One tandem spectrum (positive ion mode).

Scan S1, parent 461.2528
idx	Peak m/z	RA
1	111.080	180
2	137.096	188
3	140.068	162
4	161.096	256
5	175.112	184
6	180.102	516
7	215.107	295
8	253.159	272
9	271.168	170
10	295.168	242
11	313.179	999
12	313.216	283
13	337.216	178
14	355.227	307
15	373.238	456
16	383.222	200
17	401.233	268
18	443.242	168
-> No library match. Formula: undetermined. Losses from the precursor: H2O to 443.242, C2H4O2 to 401.233. RT = 3.5 min

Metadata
Organism: Homo sapiens
Acquired on: Q Exactive
Treatment: stored dry (no buffer)
Method: C18 RP UHPLC positive, Q Exactive
Material: stool
Study: Neurogerm Core buffer-stored samples.
Repository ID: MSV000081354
